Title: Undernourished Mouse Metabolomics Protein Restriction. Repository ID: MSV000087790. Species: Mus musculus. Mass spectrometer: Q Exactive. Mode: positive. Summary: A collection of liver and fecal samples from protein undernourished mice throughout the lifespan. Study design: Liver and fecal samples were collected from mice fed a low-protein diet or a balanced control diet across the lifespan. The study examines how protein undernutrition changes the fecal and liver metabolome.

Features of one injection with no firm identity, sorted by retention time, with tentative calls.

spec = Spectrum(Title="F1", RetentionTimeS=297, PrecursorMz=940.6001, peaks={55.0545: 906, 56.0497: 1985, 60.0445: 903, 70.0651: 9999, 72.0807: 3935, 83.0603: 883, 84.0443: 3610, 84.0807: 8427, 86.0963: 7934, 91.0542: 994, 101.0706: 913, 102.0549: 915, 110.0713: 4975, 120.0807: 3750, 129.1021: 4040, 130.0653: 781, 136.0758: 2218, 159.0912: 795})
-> Low-mass fragments fit 159.0912 C10H11N2+, 136.0758 C8H10NO+, 130.0653 C9H8N+, 129.1021 C6H13N2O+, 120.0807 C8H10N+, 110.0713 C5H8N3+, 102.0549 C4H8NO2+, 101.0706 C4H9N2O+, 91.0542 C7H7+, 86.0963 C5H12N+, 84.0807 C5H10N+, 84.0443 C4H6NO+, 83.0603 C4H7N2+, 72.0807 C4H10N+, 70.0651 C4H8N+, 60.0445 C2H6NO+, 56.0497 C3H6N+, 55.0545 C4H7+. Possible markers: 136.0758 (tyrosine immonium), 120.0807 (phenylalanine immonium), 110.0713 (histidine immonium).

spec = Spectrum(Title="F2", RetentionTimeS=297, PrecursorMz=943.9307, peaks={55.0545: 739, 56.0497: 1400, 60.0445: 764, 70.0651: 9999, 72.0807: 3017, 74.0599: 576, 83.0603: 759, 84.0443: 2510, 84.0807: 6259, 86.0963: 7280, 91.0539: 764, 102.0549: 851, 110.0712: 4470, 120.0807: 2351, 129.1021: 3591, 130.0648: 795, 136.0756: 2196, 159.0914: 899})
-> Low-mass fragments fit 159.0914 C10H11N2+, 136.0756 C8H10NO+, 130.0648 C9H8N+, 129.1021 C6H13N2O+, 120.0807 C8H10N+, 110.0712 C5H8N3+, 102.0549 C4H8NO2+, 91.0539 C7H7+, 86.0963 C5H12N+, 84.0807 C5H10N+, 84.0443 C4H6NO+, 83.0603 C4H7N2+, 74.0599 C3H8NO+, 72.0807 C4H10N+, 70.0651 C4H8N+, 60.0445 C2H6NO+, 56.0497 C3H6N+, 55.0545 C4H7+. Possible markers: 136.0756 (tyrosine immonium), 120.0807 (phenylalanine immonium), 110.0712 (histidine immonium).

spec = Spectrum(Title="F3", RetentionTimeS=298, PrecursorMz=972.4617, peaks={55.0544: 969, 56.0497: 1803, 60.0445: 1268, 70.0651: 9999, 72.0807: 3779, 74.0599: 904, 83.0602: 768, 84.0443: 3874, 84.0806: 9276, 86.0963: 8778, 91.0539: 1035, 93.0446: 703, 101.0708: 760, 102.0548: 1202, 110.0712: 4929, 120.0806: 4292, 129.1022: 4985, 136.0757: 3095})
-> Low-mass fragments fit 136.0757 C8H10NO+, 129.1022 C6H13N2O+, 120.0806 C8H10N+, 110.0712 C5H8N3+, 102.0548 C4H8NO2+, 101.0708 C4H9N2O+, 93.0446 C5H5N2+, 91.0539 C7H7+, 86.0963 C5H12N+, 84.0806 C5H10N+, 84.0443 C4H6NO+, 83.0602 C4H7N2+, 74.0599 C3H8NO+, 72.0807 C4H10N+, 70.0651 C4H8N+, 60.0445 C2H6NO+, 56.0497 C3H6N+, 55.0544 C4H7+. Possible markers: 136.0757 (tyrosine immonium), 120.0806 (phenylalanine immonium), 110.0712 (histidine immonium).

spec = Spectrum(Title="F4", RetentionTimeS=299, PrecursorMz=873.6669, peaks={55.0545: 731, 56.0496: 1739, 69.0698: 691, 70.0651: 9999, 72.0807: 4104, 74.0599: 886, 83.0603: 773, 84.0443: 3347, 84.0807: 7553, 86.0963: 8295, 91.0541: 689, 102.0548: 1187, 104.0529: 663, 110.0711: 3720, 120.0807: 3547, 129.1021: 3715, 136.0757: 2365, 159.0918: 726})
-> Low-mass fragments fit 159.0918 C10H11N2+, 136.0757 C8H10NO+, 129.1021 C6H13N2O+, 120.0807 C8H10N+, 110.0711 C5H8N3+, 102.0548 C4H8NO2+, 91.0541 C7H7+, 86.0963 C5H12N+, 84.0807 C5H10N+, 84.0443 C4H6NO+, 83.0603 C4H7N2+, 74.0599 C3H8NO+, 72.0807 C4H10N+, 70.0651 C4H8N+, 69.0698 C5H9+, 56.0496 C3H6N+, 55.0545 C4H7+. Possible markers: 136.0757 (tyrosine immonium), 120.0807 (phenylalanine immonium), 110.0711 (histidine immonium).

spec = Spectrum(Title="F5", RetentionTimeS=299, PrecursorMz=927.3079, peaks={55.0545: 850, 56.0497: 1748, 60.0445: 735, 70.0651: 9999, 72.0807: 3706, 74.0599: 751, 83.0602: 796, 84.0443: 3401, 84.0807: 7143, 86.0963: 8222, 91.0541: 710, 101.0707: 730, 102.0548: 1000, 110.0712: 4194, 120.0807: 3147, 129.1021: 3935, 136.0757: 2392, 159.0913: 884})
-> Low-mass fragments fit 159.0913 C10H11N2+, 136.0757 C8H10NO+, 129.1021 C6H13N2O+, 120.0807 C8H10N+, 110.0712 C5H8N3+, 102.0548 C4H8NO2+, 101.0707 C4H9N2O+, 91.0541 C7H7+, 86.0963 C5H12N+, 84.0807 C5H10N+, 84.0443 C4H6NO+, 83.0602 C4H7N2+, 74.0599 C3H8NO+, 72.0807 C4H10N+, 70.0651 C4H8N+, 60.0445 C2H6NO+, 56.0497 C3H6N+, 55.0545 C4H7+. Possible markers: 136.0757 (tyrosine immonium), 120.0807 (phenylalanine immonium), 110.0712 (histidine immonium).

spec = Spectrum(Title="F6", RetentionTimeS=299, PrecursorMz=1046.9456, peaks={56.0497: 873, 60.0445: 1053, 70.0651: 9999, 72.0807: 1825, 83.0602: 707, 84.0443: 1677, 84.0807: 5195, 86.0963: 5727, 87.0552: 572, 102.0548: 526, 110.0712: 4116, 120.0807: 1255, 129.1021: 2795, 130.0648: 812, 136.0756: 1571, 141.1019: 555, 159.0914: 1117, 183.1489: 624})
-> Low-mass fragments fit 159.0914 C10H11N2+, 136.0756 C8H10NO+, 130.0648 C9H8N+, 129.1021 C6H13N2O+, 120.0807 C8H10N+, 110.0712 C5H8N3+, 102.0548 C4H8NO2+, 87.0552 C3H7N2O+, 86.0963 C5H12N+, 84.0807 C5H10N+, 84.0443 C4H6NO+, 83.0602 C4H7N2+, 72.0807 C4H10N+, 70.0651 C4H8N+, 60.0445 C2H6NO+, 56.0497 C3H6N+. Possible markers: 136.0756 (tyrosine immonium), 110.0712 (histidine immonium), 86.0963 (leucine or isoleucine immonium).

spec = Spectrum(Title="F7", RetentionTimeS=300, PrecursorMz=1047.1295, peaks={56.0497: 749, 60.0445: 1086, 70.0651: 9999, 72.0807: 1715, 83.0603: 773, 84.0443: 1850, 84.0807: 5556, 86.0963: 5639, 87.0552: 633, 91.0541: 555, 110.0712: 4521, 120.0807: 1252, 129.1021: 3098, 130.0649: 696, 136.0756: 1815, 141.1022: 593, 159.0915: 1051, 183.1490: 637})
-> Low-mass fragments fit 159.0915 C10H11N2+, 141.1022 C7H13N2O+, 136.0756 C8H10NO+, 130.0649 C9H8N+, 129.1021 C6H13N2O+, 120.0807 C8H10N+, 110.0712 C5H8N3+, 91.0541 C7H7+, 87.0552 C3H7N2O+, 86.0963 C5H12N+, 84.0807 C5H10N+, 84.0443 C4H6NO+, 83.0603 C4H7N2+, 72.0807 C4H10N+, 70.0651 C4H8N+, 60.0445 C2H6NO+, 56.0497 C3H6N+. Possible markers: 136.0756 (tyrosine immonium), 110.0712 (histidine immonium), 86.0963 (leucine or isoleucine immonium).

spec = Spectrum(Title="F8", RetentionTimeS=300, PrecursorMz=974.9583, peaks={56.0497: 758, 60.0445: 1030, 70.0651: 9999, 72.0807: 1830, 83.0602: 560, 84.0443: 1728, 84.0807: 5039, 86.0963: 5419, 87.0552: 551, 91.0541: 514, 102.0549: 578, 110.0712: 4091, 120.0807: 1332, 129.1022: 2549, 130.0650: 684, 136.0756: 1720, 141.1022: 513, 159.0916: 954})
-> Low-mass fragments fit 159.0916 C10H11N2+, 141.1022 C7H13N2O+, 136.0756 C8H10NO+, 130.0650 C9H8N+, 129.1022 C6H13N2O+, 120.0807 C8H10N+, 110.0712 C5H8N3+, 102.0549 C4H8NO2+, 91.0541 C7H7+, 87.0552 C3H7N2O+, 86.0963 C5H12N+, 84.0807 C5H10N+, 84.0443 C4H6NO+, 83.0602 C4H7N2+, 72.0807 C4H10N+, 70.0651 C4H8N+, 60.0445 C2H6NO+, 56.0497 C3H6N+. Possible markers: 136.0756 (tyrosine immonium), 110.0712 (histidine immonium), 86.0963 (leucine or isoleucine immonium).
